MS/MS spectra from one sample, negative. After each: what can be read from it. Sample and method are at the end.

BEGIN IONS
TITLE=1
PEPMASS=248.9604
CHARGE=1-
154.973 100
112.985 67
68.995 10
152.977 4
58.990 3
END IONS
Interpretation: Reads as inorganic or metal-containing ion. Observed at 37 s. Energy setting: 30.

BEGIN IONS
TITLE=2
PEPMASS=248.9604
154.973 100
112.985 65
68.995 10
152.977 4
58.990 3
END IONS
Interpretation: Reads as inorganic or metal-containing ion. Observed at 40 s. Energy setting: 30.

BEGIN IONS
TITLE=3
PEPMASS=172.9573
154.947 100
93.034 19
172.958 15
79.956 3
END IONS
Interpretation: Reads as inorganic or metal-containing ion. Observed at 38 s. Energy setting: 30.

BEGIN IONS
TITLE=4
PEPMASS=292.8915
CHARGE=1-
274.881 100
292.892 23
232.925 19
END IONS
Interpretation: Reads as inorganic or metal-containing ion. This scan alone may not settle the call. Observed at 40 s. Energy setting: 30.

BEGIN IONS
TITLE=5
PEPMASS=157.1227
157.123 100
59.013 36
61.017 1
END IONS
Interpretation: C9H17O2-; most likely C9H18O2 as [M-H]-. No structure assigned. This scan alone may not settle the call. Observed at 42 s. Energy setting: 30.
Structure candidates for C9H18O2 [M-H]-, most likely first: Heptyl acetate, CCCCCCCOC(C)=O: 0.25; 3,5,5-trimethyl-hexanoic acid, CC(CC(=O)O)CC(C)(C)C: 0.06; none of these: 0.69
Assigned peaks: 59.013 = C2H3O2- loss of C7H14; 157.123 = precursor

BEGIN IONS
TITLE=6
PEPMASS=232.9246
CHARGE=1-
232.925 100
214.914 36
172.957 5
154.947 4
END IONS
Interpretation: Reads as inorganic or metal-containing ion. Observed at 38 s. Energy setting: 30.

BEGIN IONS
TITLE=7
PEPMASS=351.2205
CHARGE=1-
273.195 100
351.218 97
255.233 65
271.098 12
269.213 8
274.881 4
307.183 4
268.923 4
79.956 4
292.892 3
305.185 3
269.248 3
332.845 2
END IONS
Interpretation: Tentative formulas, best first: C19H32N2O2P- (score 0.20, explains 57%). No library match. Observed at 42 s. Energy setting: 30.

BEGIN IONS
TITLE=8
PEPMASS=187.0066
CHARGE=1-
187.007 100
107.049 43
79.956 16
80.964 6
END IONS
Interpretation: Likely p-Cresol sulfate, Cc1ccc(OS(=O)(=O)O)cc1 (C7H8O4S, [M-H]-). Observed at 33 s. Energy setting: 30.
Structure candidates for C7H8O4S [M-H]-, most likely first: p-Cresol sulfate, Cc1ccc(OS(=O)(=O)O)cc1: 0.74; o-cresol sulfate, Cc1ccccc1OS(=O)(=O)O: 0.05; none of these: 0.21
Assigned peaks: 80.964 = HO3S-; 107.049 = C7H7O- loss of SO3; 187.007 = precursor

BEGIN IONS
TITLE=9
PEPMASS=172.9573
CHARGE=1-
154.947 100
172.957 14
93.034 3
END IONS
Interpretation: Reads as inorganic or metal-containing ion. Observed at 41 s. Energy setting: 30.

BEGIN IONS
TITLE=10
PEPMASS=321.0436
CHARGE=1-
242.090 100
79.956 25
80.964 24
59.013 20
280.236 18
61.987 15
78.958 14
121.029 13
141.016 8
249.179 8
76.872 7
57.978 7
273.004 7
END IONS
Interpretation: Composition C15H13O6S-; not identified further. This scan alone may not settle the call. Much of the strong signal is not assigned to this ion. The spectrum may be mixed. Observed at 38 s. Energy setting: 30.

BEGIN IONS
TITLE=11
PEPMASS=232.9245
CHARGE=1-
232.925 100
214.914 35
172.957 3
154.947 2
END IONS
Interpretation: Reads as inorganic or metal-containing ion. Observed at 42 s. Energy setting: 30.

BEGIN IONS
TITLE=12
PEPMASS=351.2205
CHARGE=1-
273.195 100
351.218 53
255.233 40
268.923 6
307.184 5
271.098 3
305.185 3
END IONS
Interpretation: Best ion formula, uncertain: C17H35O5S-. This ion alone may not settle the call. Observed at 39 s. Energy setting: 30.

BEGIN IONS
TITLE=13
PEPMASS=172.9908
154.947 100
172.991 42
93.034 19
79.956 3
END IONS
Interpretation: Composition C6H5O4S-; not identified further. Much of the strong signal is not assigned to this ion. The spectrum may be mixed. Observed at 38 s. Energy setting: 30.

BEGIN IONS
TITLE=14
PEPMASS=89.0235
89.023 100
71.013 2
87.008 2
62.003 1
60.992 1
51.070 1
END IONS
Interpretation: C3H5O3-; most likely C3H6O3 as [M-H]-. No structure assigned. Observed at 40 s. Energy setting: 30.

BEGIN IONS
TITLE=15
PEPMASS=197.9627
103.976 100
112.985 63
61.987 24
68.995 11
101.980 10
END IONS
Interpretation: Reads as inorganic or metal-containing ion. Observed at 40 s. Energy setting: 30.

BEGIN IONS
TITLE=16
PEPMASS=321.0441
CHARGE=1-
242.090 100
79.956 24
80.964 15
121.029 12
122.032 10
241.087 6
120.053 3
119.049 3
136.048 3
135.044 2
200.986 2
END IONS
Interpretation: C15H13O6S-; most likely C15H14O6S as [M-H]-. No structure assigned. Much of the strong signal is not assigned to this ion. Observed at 41 s. Energy setting: 30.

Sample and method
Species: Mus musculus
Mass spectrometer: Thermo Q Exactive HF-X Orbitrap
Sample metadata: treatment: fasting 18 h; method: HILIC negative mode; genotype: hepatic Pptc7 knockout; material: Liver; extract: acetonitrile/methanol/water 4/4/2
Project: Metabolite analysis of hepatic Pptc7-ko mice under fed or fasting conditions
